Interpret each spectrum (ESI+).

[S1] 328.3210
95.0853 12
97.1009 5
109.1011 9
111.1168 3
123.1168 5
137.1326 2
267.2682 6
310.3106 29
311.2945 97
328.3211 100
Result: [M+H]+ of C20H41NO2; probably NAE 18:0, CCCCCCCCCCCCCCCCCC(=O)NCCO or a near isomer. Likely class: Organonitrogen compounds. Observed at 658 s.
Annotated peaks: m/z 95.0853 C7H11+; m/z 97.1009 C7H13+; m/z 109.1011 C8H13+; m/z 123.1168 C9H15+; m/z 267.2682 C18H35O+ (loss of C2H7NO); m/z 310.3106 C20H40NO+ (loss of H2O); m/z 311.2945 C20H39O2+ (loss of NH3); m/z 328.3211 precursor
Structure candidates for C20H41NO2 [M+H]+, most likely first: NAE 18:0, CCCCCCCCCCCCCCCCCC(=O)NCCO 70%; other 30%

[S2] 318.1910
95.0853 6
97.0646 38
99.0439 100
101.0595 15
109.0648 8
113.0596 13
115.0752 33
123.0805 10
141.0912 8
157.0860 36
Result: C15H28NO6+; most likely C15H24O6 as [M+NH4]+. No structure assigned. Observed at 698 s.
Annotated peaks: m/z 95.0853 C7H11+; m/z 97.0646 C6H9O+; m/z 99.0439 C5H7O2+; m/z 101.0595 C5H9O2+; m/z 109.0648 C7H9O+; m/z 113.0596 C6H9O2+; m/z 115.0752 C6H11O2+; m/z 123.0805 C8H11O+; m/z 141.0912 C8H13O2+; m/z 157.0860 C8H13O3+
Structure candidates for C15H24O6 [M+NH4]+, most likely first: CC=COC1C(C2COC(C)(C)O2)OC2OC(C)(C)OC21 11%; other 89%

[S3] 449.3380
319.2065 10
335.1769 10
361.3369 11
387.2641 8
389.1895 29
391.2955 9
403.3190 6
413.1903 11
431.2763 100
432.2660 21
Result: Tentative composition C26H45N2O4+. This scan alone may not settle the call. Observed at 700 s.

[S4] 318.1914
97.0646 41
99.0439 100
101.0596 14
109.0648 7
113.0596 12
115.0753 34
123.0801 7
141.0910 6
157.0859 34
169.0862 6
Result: C15H28NO6+; most likely C15H24O6 as [M+NH4]+. No structure assigned. Observed at 661 s.
Annotated peaks: m/z 97.0646 C6H9O+; m/z 99.0439 C5H7O2+; m/z 101.0596 C5H9O2+; m/z 109.0648 C7H9O+; m/z 113.0596 C6H9O2+; m/z 115.0753 C6H11O2+; m/z 123.0801 C8H11O+; m/z 141.0910 C8H13O2+; m/z 157.0859 C8H13O3+; m/z 169.0862 C9H13O3+
Structure candidates for C15H24O6 [M+NH4]+, most likely first: CC=COC1C(C2COC(C)(C)O2)OC2OC(C)(C)OC21 11%; other 89%

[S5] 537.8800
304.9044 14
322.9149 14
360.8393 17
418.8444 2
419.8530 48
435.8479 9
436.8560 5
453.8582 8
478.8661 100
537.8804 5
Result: Reads as inorganic or metal-containing ion. Observed at 687 s.

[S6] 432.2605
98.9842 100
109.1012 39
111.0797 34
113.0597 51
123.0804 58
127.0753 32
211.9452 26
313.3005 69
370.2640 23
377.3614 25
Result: Small ions: 127.0753 C7H11O2+, 123.0804 C8H11O+, 113.0597 C6H9O2+, 109.1012 C8H13+. Formula: undetermined. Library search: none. Observed at 690 s.

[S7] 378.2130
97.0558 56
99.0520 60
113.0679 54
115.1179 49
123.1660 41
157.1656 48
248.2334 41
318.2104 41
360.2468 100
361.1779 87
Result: Formula: undetermined. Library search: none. Observed at 680 s.

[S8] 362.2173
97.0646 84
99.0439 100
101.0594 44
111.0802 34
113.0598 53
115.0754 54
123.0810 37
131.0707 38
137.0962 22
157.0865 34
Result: C17H32NO7+; most likely C17H28O7 as [M+NH4]+. No structure assigned. This scan alone may not settle the call. Observed at 671 s.
Annotated peaks: m/z 97.0646 C6H9O+; m/z 99.0439 C5H7O2+; m/z 101.0594 C5H9O2+; m/z 111.0802 C7H11O+; m/z 113.0598 C6H9O2+; m/z 115.0754 C6H11O2+; m/z 123.0810 C8H11O+; m/z 131.0707 C6H11O3+; m/z 137.0962 C9H13O+; m/z 157.0865 C8H13O3+

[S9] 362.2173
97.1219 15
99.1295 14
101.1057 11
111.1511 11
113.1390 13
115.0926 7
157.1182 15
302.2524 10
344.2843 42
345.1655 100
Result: Composition C17H32NO7+; not identified further. This scan alone may not settle the call. Observed at 671 s.

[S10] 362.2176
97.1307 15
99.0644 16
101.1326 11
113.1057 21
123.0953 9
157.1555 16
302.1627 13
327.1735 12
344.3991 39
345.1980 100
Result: Tentative composition C17H32NO7+. This scan alone may not settle the call. Observed at 692 s.

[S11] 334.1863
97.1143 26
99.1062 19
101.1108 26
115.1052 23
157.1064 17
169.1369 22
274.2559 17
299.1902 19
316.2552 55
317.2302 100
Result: Tentative composition C15H28NO7+. This scan alone may not settle the call. Observed at 693 s.

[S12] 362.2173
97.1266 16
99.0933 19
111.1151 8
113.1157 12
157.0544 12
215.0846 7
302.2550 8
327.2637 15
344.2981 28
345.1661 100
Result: Composition C17H32NO7+; not identified further. This scan alone may not settle the call. Observed at 659 s.

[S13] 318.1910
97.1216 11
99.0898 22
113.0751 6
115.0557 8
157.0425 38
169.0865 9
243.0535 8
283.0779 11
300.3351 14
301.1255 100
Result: Composition C15H28NO6+; not identified further. This scan alone may not settle the call. Some main peaks are unassigned, so the spectrum may be mixed. Observed at 699 s.

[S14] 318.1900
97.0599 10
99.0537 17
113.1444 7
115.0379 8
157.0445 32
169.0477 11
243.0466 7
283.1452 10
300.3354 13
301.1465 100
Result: Composition C15H28NO6+; not identified further. This scan alone may not settle the call. Some main peaks are unassigned, so the spectrum may be mixed. Observed at 677 s.

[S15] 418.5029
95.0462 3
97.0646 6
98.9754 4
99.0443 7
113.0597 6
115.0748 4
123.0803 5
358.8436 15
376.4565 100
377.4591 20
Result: Precursor loses C3H6 to 376.4565. Small ions: 113.0597 C6H9O2+, 99.0443 C5H7O2+, 97.0646 C6H9O+. Formula: undetermined. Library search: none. Observed at 675 s.

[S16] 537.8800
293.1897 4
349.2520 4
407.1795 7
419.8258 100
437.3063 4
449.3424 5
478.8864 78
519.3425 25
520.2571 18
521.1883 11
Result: Reads as inorganic or metal-containing ion. This scan alone may not settle the call. Observed at 663 s.

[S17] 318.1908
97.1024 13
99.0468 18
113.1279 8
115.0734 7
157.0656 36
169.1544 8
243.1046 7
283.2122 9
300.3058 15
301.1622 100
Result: Composition C15H28NO6+; not identified further. This scan alone may not settle the call. Observed at 648 s.

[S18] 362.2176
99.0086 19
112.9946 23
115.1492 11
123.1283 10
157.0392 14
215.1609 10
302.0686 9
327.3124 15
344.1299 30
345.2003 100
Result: Tentative composition C17H32NO7+. This scan alone may not settle the call. Observed at 682 s.

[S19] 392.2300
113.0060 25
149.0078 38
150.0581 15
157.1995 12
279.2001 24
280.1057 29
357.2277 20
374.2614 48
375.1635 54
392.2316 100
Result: Formula: undetermined. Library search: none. Observed at 669 s.

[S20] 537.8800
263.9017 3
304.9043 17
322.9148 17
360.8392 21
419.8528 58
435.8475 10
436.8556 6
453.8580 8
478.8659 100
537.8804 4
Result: Reads as inorganic or metal-containing ion. Observed at 678 s.

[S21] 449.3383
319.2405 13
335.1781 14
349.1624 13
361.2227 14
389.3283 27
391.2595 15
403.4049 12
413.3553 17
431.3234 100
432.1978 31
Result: Tentative composition C26H45N2O4+. This scan alone may not settle the call. Observed at 690 s.

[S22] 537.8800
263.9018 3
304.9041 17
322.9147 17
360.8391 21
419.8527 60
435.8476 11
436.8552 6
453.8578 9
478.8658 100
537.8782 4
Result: Reads as inorganic or metal-containing ion. Observed at 650 s.

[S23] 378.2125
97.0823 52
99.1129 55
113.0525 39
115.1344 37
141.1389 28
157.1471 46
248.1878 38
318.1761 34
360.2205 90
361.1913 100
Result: Small ions: 141.1389 C8H17N2+. Formula: undetermined. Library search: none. Observed at 659 s.

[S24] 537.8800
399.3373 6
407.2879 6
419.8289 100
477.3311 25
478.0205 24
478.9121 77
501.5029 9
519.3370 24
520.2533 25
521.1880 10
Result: Reads as inorganic or metal-containing ion. This scan alone may not settle the call. Observed at 678 s.

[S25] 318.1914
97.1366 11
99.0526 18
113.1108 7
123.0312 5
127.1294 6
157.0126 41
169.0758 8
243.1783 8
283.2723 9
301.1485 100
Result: Composition C15H28NO6+; not identified further. This scan alone may not settle the call. Some main peaks are unassigned, so the spectrum may be mixed. Observed at 662 s.

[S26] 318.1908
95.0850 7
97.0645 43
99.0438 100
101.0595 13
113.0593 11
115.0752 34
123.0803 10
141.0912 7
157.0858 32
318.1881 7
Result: C15H28NO6+; most likely C15H24O6 as [M+NH4]+. No structure assigned. Observed at 647 s.
Annotated peaks: m/z 95.0850 C7H11+; m/z 97.0645 C6H9O+; m/z 99.0438 C5H7O2+; m/z 101.0595 C5H9O2+; m/z 113.0593 C6H9O2+; m/z 115.0752 C6H11O2+; m/z 123.0803 C8H11O+; m/z 141.0912 C8H13O2+; m/z 157.0858 C8H13O3+; m/z 318.1881 precursor
Structure candidates for C15H24O6 [M+NH4]+, most likely first: CC=COC1C(C2COC(C)(C)O2)OC2OC(C)(C)OC21 11%; other 89%

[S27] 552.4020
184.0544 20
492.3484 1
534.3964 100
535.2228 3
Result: Tentative composition C28H59NO7P+. This scan alone may not settle the call. Observed at 673 s.

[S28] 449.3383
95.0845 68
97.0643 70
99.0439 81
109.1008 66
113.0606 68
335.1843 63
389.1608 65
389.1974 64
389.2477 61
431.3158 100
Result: Tentative composition C26H45N2O4+. This scan alone may not settle the call. Observed at 689 s.

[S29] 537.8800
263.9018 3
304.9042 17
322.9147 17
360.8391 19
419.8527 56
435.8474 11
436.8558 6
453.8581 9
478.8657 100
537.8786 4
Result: Reads as inorganic or metal-containing ion. Observed at 663 s.

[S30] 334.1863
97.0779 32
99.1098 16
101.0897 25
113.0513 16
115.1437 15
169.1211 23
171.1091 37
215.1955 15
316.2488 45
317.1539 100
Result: Tentative composition C15H28NO7+. This scan alone may not settle the call. Observed at 681 s.

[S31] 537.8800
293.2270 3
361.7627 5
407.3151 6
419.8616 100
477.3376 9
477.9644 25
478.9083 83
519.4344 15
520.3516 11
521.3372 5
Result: Reads as inorganic or metal-containing ion. This scan alone may not settle the call. Observed at 688 s.

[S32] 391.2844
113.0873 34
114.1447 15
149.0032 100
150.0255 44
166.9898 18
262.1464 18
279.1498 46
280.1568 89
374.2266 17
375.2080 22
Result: Composition C24H39O4+; not identified further. This scan alone may not settle the call. Some main peaks are unassigned, so the spectrum may be mixed. Observed at 695 s.

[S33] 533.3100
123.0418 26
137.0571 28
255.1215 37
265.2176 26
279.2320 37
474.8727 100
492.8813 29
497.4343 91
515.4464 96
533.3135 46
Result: Formula: undetermined. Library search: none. Observed at 675 s.

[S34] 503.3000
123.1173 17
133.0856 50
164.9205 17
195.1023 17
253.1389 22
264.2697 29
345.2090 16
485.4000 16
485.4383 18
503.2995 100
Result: Composition C29H43O7+; not identified further. This scan alone may not settle the call. Observed at 655 s.

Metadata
Instrument: LTQ Velos ETD
Run type: pooled QC
Method: LC-MS/MS lipidomics, positive mode
Data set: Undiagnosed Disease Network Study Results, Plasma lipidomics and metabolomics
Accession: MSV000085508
